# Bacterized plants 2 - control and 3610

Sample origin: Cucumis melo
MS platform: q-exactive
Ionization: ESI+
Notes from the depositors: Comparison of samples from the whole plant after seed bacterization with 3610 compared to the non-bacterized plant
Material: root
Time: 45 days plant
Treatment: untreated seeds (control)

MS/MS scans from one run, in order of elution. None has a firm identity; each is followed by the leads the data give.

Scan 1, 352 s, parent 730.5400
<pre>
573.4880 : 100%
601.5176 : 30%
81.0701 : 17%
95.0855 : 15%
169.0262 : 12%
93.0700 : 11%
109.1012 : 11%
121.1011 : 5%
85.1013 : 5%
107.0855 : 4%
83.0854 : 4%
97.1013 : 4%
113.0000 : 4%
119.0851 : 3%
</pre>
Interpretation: Best ion formula, uncertain: C40H77NO8P+. (p = 0.55).
Peak assignments: 81.0701: C6H9+ | 85.1013: C6H13+ | 93.0700: C7H9+ | 95.0855: C7H11+ | 107.0855: C8H11+ | 109.1012: C8H13+ | 121.1011: C9H13+ | 169.0262: C4H10O5P+ | 573.4880: C37H65O4+ | 601.5176: C39H69O4+

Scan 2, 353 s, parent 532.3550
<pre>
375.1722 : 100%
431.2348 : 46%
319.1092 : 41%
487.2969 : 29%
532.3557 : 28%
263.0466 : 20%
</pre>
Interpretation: Losses from the precursor: C2H7N to 487.2969. Ranked ion formulas (unconfirmed): C31H51NO4P+ (score 0.34, explains 97%).

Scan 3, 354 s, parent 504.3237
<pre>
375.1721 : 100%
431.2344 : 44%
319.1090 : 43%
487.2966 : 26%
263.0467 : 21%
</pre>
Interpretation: Tentatively CC(C)(C)c1cc2c(c(C(C)(C)C)c1)OP(=O)(O)Oc1c(cc(C(C)(C)C)cc1C(C)(C)C)C2 (C29H43O4P, [M+NH4]+). (p = 0.63).
Possible structures for C29H43O4P [M+NH4]+ (probability): CC(C)(C)c1cc2c(c(C(C)(C)C)c1)OP(=O)(O)Oc1c(cc(C(C)(C)C)cc1C(C)(C)C)C2, p=0.63 | not listed, p=0.37
Peak assignments: 263.0467: C13H12O4P+ | 319.1090: C17H20O4P+ | 375.1721: C21H28O4P+ | 431.2344: C25H36O4P+ | 487.2966: C29H44O4P+

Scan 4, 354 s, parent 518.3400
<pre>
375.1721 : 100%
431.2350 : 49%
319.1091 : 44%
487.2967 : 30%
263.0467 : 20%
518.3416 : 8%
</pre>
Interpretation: Losses from the precursor: CH5N to 487.2967. Ranked ion formulas (unconfirmed): C30H49NO4P+ (score 0.33, explains 87%).

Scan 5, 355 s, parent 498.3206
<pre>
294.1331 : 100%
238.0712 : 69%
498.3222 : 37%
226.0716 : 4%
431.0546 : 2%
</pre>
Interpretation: Ranked ion formulas (unconfirmed): C30H44NO5+ (score 0.23, explains 79%).

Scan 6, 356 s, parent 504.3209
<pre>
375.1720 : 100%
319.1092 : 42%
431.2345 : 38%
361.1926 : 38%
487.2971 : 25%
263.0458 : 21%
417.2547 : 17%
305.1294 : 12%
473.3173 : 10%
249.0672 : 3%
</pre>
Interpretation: Ranked ion formulas (unconfirmed): C31H42N3O3+ (score 0.24, explains 90%).

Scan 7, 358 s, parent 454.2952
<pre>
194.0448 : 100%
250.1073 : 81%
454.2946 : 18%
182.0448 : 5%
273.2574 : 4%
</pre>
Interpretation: Ranked ion formulas (unconfirmed): C28H40NO4+ (score 0.89, explains 96%). If right, neutral C28H39NO4, [M+H]+. If C28H40NO4+: fragments: 250.1073 C13H16NO4+, 194.0448 C9H8NO4+, 182.0448 C8H8NO4+.

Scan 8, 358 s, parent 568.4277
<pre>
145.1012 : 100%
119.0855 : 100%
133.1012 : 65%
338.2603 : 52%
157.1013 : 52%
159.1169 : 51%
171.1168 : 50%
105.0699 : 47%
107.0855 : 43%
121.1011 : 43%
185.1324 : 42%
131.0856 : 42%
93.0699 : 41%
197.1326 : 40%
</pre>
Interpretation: Low-mass fragments fit 171.1168 C13H15+, 159.1169 C12H15+, 157.1013 C12H13+, 145.1012 C11H13+, 133.1012 C10H13+, 131.0856 C10H11+, 121.1011 C9H13+, 119.0855 C9H11+, 107.0855 C8H11+, 105.0699 C8H9+, 93.0699 C7H9+. Ranked ion formulas (unconfirmed): C36H59NO2P+ (score 0.12, explains 100%).

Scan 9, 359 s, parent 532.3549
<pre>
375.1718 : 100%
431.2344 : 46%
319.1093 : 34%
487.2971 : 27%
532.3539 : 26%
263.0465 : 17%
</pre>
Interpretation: Losses from the precursor: C2H7N to 487.2971. Ranked ion formulas (unconfirmed): C31H51NO4P+ (score 0.79, explains 91%). If right, neutral C31H50NO4P, [M+H]+. If C31H51NO4P+: assigned ions: 487.2971 C29H44O4P+, 431.2344 C25H36O4P+, 375.1718 C21H28O4P+, 319.1093 C17H20O4P+, 263.0465 C13H12O4P+.

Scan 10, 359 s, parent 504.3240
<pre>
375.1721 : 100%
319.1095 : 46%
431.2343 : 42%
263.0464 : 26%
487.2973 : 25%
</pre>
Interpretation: Tentatively CC(C)(C)c1cc2c(c(C(C)(C)C)c1)OP(=O)(O)Oc1c(cc(C(C)(C)C)cc1C(C)(C)C)C2 (C29H43O4P, [M+NH4]+). (p = 0.63).
Possible structures for C29H43O4P [M+NH4]+ (probability): CC(C)(C)c1cc2c(c(C(C)(C)C)c1)OP(=O)(O)Oc1c(cc(C(C)(C)C)cc1C(C)(C)C)C2, p=0.63 | not listed, p=0.37
Peak assignments: 263.0464: C13H12O4P+ | 319.1095: C17H20O4P+ | 375.1721: C21H28O4P+ | 431.2343: C25H36O4P+ | 487.2973: C29H44O4P+

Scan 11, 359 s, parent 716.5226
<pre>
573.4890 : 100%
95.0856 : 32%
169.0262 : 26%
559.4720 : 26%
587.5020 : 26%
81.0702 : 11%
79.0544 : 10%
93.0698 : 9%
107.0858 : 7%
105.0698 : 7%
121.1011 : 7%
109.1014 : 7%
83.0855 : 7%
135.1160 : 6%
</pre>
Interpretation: C39H75NO8P+; most likely C39H71O8P as [M+NH4]+. No structure assigned. Class: Glycerophospholipids. (p = 0.96).
Possible structures for C39H71O8P [M+NH4]+ (probability): CCC=CCC=CCC=CCCCCCCCC(=O)OC(COC(=O)CCCCCCCCCCCCCCC)COP(=O)(O)OCC, p=0.30 | CCC=CCC=CCC=CCCCCCCCCCC(=O)OC(COC(=O)CCCCCCCCCCCCC)COP(=O)(O)OCC, p=0.05 | CCC=CCC=CCC=CCCCCCCCC(=O)OCC(COP(=O)(O)OCC)OC(=O)CCCCCCCCCCCCCCC (in silico), p=0.04 | not listed, p=0.61
Peak assignments: 79.0544: C6H7+ | 81.0702: C6H9+ | 83.0855: C6H11+ | 93.0698: C7H9+ | 95.0856: C7H11+ | 105.0698: C8H9+ | 107.0858: C8H11+ | 109.1014: C8H13+ | 121.1011: C9H13+ | 135.1160: C10H15+ | 169.0262: C4H10O5P+ | 559.4720: C36H63O4+ | 573.4890: C37H65O4+ | 587.5020: C38H67O4+

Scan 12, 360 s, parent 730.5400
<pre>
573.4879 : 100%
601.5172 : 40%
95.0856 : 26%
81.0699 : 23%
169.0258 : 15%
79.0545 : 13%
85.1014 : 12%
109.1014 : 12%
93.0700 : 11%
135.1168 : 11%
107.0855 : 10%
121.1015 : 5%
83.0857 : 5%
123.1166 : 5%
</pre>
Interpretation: Best ion formula, uncertain: C40H77NO8P+. (p = 0.55).
Peak assignments: 79.0545: C6H7+ | 81.0699: C6H9+ | 83.0857: C6H11+ | 85.1014: C6H13+ | 93.0700: C7H9+ | 95.0856: C7H11+ | 107.0855: C8H11+ | 109.1014: C8H13+ | 121.1015: C9H13+ | 123.1166: C9H15+ | 135.1168: C10H15+ | 169.0258: C4H10O5P+ | 573.4879: C37H65O4+ | 601.5172: C39H69O4+

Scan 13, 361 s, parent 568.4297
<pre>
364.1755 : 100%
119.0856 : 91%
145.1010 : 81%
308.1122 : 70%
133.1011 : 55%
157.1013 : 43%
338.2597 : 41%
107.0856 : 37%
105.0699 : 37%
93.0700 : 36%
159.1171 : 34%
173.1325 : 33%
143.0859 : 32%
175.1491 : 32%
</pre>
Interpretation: Low-mass fragments fit 173.1325 C13H17+, 159.1171 C12H15+, 157.1013 C12H13+, 145.1010 C11H13+, 143.0859 C11H11+, 133.1011 C10H13+, 119.0856 C9H11+, 107.0856 C8H11+, 105.0699 C8H9+, 93.0700 C7H9+.

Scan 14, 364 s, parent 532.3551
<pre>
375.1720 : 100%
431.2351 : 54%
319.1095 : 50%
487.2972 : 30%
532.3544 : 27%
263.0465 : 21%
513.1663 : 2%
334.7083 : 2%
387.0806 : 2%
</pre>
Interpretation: Losses from the precursor: C2H7N to 487.2972. Ranked ion formulas (unconfirmed): C31H51NO4P+ (score 0.25, explains 86%).

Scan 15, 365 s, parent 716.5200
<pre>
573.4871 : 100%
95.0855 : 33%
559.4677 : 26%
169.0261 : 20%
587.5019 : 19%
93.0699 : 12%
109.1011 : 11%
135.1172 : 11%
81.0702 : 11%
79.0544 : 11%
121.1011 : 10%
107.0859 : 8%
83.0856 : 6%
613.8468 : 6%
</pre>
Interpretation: C39H75NO8P+; most likely C39H71O8P as [M+NH4]+. No structure assigned. Class: Glycerophospholipids. (p = 0.96).
Possible structures for C39H71O8P [M+NH4]+ (probability): CCC=CCC=CCC=CCCCCCCCC(=O)OC(COC(=O)CCCCCCCCCCCCCCC)COP(=O)(O)OCC, p=0.30 | CCC=CCC=CCC=CCCCCCCCCCC(=O)OC(COC(=O)CCCCCCCCCCCCC)COP(=O)(O)OCC, p=0.05 | CCC=CCC=CCC=CCCCCCCCC(=O)OCC(COP(=O)(O)OCC)OC(=O)CCCCCCCCCCCCCCC (in silico), p=0.04 | not listed, p=0.61
Peak assignments: 79.0544: C6H7+ | 81.0702: C6H9+ | 83.0856: C6H11+ | 93.0699: C7H9+ | 95.0855: C7H11+ | 107.0859: C8H11+ | 109.1011: C8H13+ | 121.1011: C9H13+ | 135.1172: C10H15+ | 169.0261: C4H10O5P+ | 573.4871: C37H65O4+ | 587.5019: C38H67O4+
